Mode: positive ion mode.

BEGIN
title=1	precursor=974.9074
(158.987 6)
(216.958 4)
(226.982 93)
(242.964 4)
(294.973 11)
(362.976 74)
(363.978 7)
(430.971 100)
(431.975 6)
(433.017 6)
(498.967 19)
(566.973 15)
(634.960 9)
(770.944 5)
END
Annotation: Tentative composition C62H120NO6+. This scan alone may not settle the call. Much of the strong signal is not assigned to this ion. RT 1217 s.

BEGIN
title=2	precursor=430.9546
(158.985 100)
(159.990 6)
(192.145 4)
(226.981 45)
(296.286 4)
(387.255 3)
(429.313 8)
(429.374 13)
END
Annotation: Reads as inorganic or metal-containing ion. This scan alone may not settle the call. RT 1218 s.

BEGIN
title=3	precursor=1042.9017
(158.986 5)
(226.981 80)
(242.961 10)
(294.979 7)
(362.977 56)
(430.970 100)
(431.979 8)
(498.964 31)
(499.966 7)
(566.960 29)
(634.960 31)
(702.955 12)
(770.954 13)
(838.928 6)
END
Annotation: Tentative composition C63H121NNaO8+. Another ion of the same compound would help confirm this. Much of the strong signal is not assigned to this ion. RT 1222 s.

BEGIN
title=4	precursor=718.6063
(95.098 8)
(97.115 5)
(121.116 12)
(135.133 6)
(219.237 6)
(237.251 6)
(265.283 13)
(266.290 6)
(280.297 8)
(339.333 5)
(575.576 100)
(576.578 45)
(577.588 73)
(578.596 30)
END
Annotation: Precursor loses C2H8NO4P to 577.588. Formula candidates: C41H85NO6P+ (score 0.15, explains 64%). RT 1228 s.

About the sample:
Source given for the study: Colostethus panamansis
Instrument: maXis
Setting: dorsal skin
Medium: R2A broth
Extract: ethyl acetate
Project: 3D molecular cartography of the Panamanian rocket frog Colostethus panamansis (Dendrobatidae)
Keywords: Colostethus panamansis, 3D molecular cartography, skin-associated bacteria
